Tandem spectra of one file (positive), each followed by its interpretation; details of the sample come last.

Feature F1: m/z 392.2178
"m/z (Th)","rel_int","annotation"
"70.0653","999","C4H8N+"
"279.1334","645","C14H19N2O4+"
"86.0965","335","C5H12N+"
"84.0808","99","C5H10N+"
"183.1492","95","C10H19N2O+"
"120.0808","82","C8H10N+"
"166.0860","74","C9H12NO2+"
"132.1015","67","C6H14NO2+"
"167.0813","59","C8H11N2O2+"
"129.1021","54","C6H13N2O+"
-> Tentatively Ile-Pro-Tyr, CCC(C)C(N)C(=O)N1CCCC1C(=O)NC(Cc1ccc(O)cc1)C(=O)O or a related isomer (C20H29N3O5, [M+H]+). Likely class: Carboxylic acids and derivatives. Estimated probability 0.52. Eluted at 2.4 min.
Candidates for C20H29N3O5 [M+H]+, with the chance of each: Ile-Pro-Tyr, CCC(C)C(N)C(=O)N1CCCC1C(=O)NC(Cc1ccc(O)cc1)C(=O)O 0.29; Leu-Pro-Tyr, CC(C)CC(N)C(=O)N1CCCC1C(=O)NC(Cc1ccc(O)cc1)C(=O)O 0.15; not listed 0.56

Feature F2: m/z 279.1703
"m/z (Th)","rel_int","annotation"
"120.0806","999","C8H10N+"
"70.0654","378","C4H8N+"
"86.0963","223","C5H12N+"
"72.0808","58","C4H10N+"
"80.9478","53",""
"129.1019","51","C6H13N2O+"
"121.0469","49",""
"193.7730","48",""
"117.1208","46",""
-> Tentatively H-Leu-Phe-OH, CC(C)CC(N)C(=O)NC(Cc1ccccc1)C(=O)O or a related isomer (C15H22N2O3, [M+H]+). Estimated probability 0.67. Eluted at 2.5 min.
Candidates for C15H22N2O3 [M+H]+, with the chance of each: H-Leu-Phe-OH, CC(C)CC(N)C(=O)NC(Cc1ccccc1)C(=O)O 0.30; Phenylalanylisoleucine, CCC(C)C(NC(=O)C(N)Cc1ccccc1)C(=O)O 0.11; H-Ile-Phe, CCC(C)C(N)C(=O)NC(Cc1ccccc1)C(=O)O 0.08; H-Phe-Leu-OH, CC(C)CC(NC(=O)C(N)Cc1ccccc1)C(=O)O 0.03; not listed 0.48

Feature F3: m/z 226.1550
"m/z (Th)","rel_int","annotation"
"156.0764","999","C6H10N3O2+ loss of C5H10"
"86.0966","123","C5H12N+"
"157.0612","105",""
"113.0709","53","C5H9N2O+"
"126.0551","43","C6H8NO2+"
"70.0652","34",""
"153.8151","25",""
"149.9940","25",""
"56.0045","22",""
"55.0546","20",""
-> Likely formula C11H19N3O2 ([M+H]+, ion C11H20N3O2+). A better scan would help confirm this. Estimated probability 0.85. Eluted at 2.6 min.
Candidates for C11H19N3O2 [M+H]+, with the chance of each: CCCC(C)C1(CC)C(=N)NC(O)=NC1=O 0.31; not listed 0.69

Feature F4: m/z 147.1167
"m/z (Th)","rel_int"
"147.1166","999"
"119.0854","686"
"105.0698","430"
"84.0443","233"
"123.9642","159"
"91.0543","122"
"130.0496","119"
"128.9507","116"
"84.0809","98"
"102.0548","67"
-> Losses from the precursor: C2H4 to 119.0854, C3H6 to 105.0698, C4H8 to 91.0543. Low-mass fragments fit 119.0854 C9H11+, 105.0698 C8H9+, 91.0543 C7H7+. Possible markers: 91.0543 (benzyl or tropylium). Eluted at 2.6 min.

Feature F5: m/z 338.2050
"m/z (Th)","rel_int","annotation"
"338.2030","999","precursor"
"225.1209","515","C9H18N2NaO3+"
"233.0161","69",""
"154.0836","52","C6H13NNaO2+"
-> Tentative composition C15H29N3NaO4+. Estimated probability 0.73. Eluted at 2.7 min.

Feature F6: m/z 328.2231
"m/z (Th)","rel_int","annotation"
"70.0654","999","C4H8N+"
"229.1542","643","C11H21N2O3+ loss of C5H9NO"
"169.1340","203","C9H17N2O+"
"72.0812","173","C4H10N+"
"197.1290","147","C10H17N2O2+"
"86.0967","82","C5H12N+"
"328.2222","74","precursor"
"215.1401","71",""
"129.1029","54","C6H13N2O+"
"136.0762","40",""
-> Tentatively Diprotin B, CC(C)CC(NC(=O)C1CCCN1C(=O)C(N)C(C)C)C(=O)O or a related isomer (C16H29N3O4, [M+H]+). Estimated probability 0.52. Eluted at 2.4 min.
Candidates for C16H29N3O4 [M+H]+, with the chance of each: Diprotin B, CC(C)CC(NC(=O)C1CCCN1C(=O)C(N)C(C)C)C(=O)O 0.30; CCC(C)C(NC(=O)C1CCCN1C(=O)C(N)C(C)C)C(=O)O 0.11; not listed 0.59

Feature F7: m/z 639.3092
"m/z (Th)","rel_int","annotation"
"225.0978","999","C9H13N4O3+"
"110.0710","401","C5H8N3+"
"208.0716","238","C9H10N3O3+"
"197.1026","136",""
"338.1806","78",""
"195.0871","75","C8H11N4O2+"
"179.0919","64",""
"152.0821","62","C7H10N3O+"
"166.0611","57","C7H8N3O2+"
"453.2134","55","C24H29N4O5+"
-> Tentative composition C27H43N8O10+. Estimated probability 0.62. Eluted at 2.3 min.

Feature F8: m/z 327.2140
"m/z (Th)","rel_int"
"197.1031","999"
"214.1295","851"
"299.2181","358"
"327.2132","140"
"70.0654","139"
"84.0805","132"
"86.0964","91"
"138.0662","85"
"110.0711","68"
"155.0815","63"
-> Losses from the precursor: CO to 299.2181. Low-mass fragments fit 138.0662 C6H8N3O+, 110.0711 C5H8N3+, 86.0964 C5H12N+, 84.0805 C5H10N+, 70.0654 C4H8N+. Candidate ion formulas, none certain: C14H27N6O3+ (score 0.13, explains 90%). Eluted at 2.2 min.

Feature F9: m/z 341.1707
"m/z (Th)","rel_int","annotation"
"341.1702","999","precursor"
"126.0548","791","C6H8NO2+"
"297.1441","617","C14H21N2O5+ loss of C2H4O"
"166.0500","511","C8H8NO3+"
"108.0442","350","C6H6NO+"
"86.0963","267","C5H12N+"
"138.0547","200","C7H8NO2+"
"251.1379","158","C13H19N2O3+ loss of C3H6O3"
"85.0285","69","C4H5O2+"
"84.0808","68","C5H10N+"
-> Likely formula C16H24N2O6 ([M+H]+, ion C16H25N2O6+). A better scan would help confirm this. Estimated probability 0.71. Eluted at 2.2 min.

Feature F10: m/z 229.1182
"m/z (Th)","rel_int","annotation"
"72.0809","999","C4H10N+"
"70.0654","394","C4H8N+"
"201.1237","229","C9H17N2O3+ loss of CO"
"102.0547","228","C4H8NO2+"
"86.0962","186","C5H12N+"
"84.0445","44","C4H6NO+"
"141.1024","29",""
"55.0546","29",""
"206.0758","26",""
"91.9081","25",""
-> Tentative composition C10H17N2O4+. Estimated probability 0.85. Eluted at 2.4 min.

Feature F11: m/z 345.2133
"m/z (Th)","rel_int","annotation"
"72.0810","999","C4H10N+"
"70.0653","342","C4H8N+"
"214.1187","280","C9H16N3O3+"
"86.0965","227","C5H12N+"
"187.1074","144","C8H15N2O3+"
"246.1453","120","C10H20N3O4+ loss of C5H9NO"
"229.1176","99","C10H17N2O4+"
"169.0972","90","C8H13N2O2+"
"129.1020","78","C6H13N2O+"
"84.0803","67","C5H10N+"
-> Likely formula C15H28N4O5 ([M+H]+, ion C15H29N4O5+). Estimated probability 0.93. Eluted at 2.3 min.
Candidates for C15H28N4O5 [M+H]+, with the chance of each: Val-Asn-Ile, CCC(C)C(NC(=O)C(CC(N)=O)NC(=O)C(N)C(C)C)C(=O)O 0.15; not listed 0.85

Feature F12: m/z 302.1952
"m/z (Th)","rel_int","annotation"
"302.1966","999","precursor"
"112.0753","509","C6H10NO+"
"86.0964","505","C5H12N+"
"266.1750","308","C15H24NO3+ loss of 2 H2O"
"140.0700","272","C7H10NO2+"
"143.1178","154",""
"120.0805","121","C8H10N+"
"184.1328","113","C10H18NO2+"
"101.0597","96","C5H9O2+"
"70.0655","84","C4H8N+"
-> Likely formula C15H27NO5 ([M+H]+, ion C15H28NO5+). Estimated probability 0.84. Eluted at 2.6 min.

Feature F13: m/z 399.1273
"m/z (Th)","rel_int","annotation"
"399.1267","999","precursor"
"86.0967","239","C5H12N+"
"70.0656","115","C4H8N+"
"279.0842","114",""
"120.0811","68","C8H10N+"
"244.8470","64",""
"81.0255","57",""
"72.8799","51",""
"55.0107","50",""
-> [M+Na]+ of C17H20N4O6, probably Riboflavin, Cc1cc2nc3c(=O)[nH]c(=O)nc-3n(CC(O)C(O)C(O)CO)c2cc1C. A better scan would help confirm this. Estimated probability 0.77. Eluted at 2.5 min.
Candidates for C17H20N4O6 [M+Na]+, with the chance of each: Riboflavin, Cc1cc2nc3c(=O)[nH]c(=O)nc-3n(CC(O)C(O)C(O)CO)c2cc1C 0.77; not listed 0.23

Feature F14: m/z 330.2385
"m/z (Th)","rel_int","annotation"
"72.0809","999","C4H10N+"
"171.1487","704","C9H19N2O+"
"199.1438","264","C10H19N2O2+"
"270.1811","246","C13H24N3O3+ loss of C3H8O"
"86.0966","157","C5H12N+"
"266.0338","54",""
"200.1478","52",""
"84.0810","39",""
"108.0274","39",""
-> Likely formula C16H31N3O4 ([M+H]+, ion C16H32N3O4+). Estimated probability 0.97. Eluted at 2.6 min.
Candidates for C16H31N3O4 [M+H]+, with the chance of each: Val-Val-Leu, CC(C)CC(NC(=O)C(NC(=O)C(N)C(C)C)C(C)C)C(=O)O 0.29; Val-Val-Ile, CCC(C)C(NC(=O)C(NC(=O)C(N)C(C)C)C(C)C)C(=O)O 0.18; not listed 0.53

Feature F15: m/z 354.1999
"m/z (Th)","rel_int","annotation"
"354.1989","999","precursor"
"241.1156","589","C9H18N2NaO4+"
"84.0809","130","C5H10N+"
"70.0653","111","C4H8N+"
"307.8726","95",""
"189.1350","72","C10H18N2Na+"
"233.1355","71",""
"290.2844","70",""
"86.0962","67","C5H12N+"
"64.8963","66",""
-> Tentative composition C15H29N3NaO5+. Estimated probability 0.66. Eluted at 2.4 min.

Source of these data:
Sample origin: Rattus
Mass spectrometer: Q Exactive
Preparation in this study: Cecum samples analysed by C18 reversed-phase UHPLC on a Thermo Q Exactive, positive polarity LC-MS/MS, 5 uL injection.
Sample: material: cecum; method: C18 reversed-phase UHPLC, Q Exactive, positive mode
Dataset: SEED - Rat Cecum
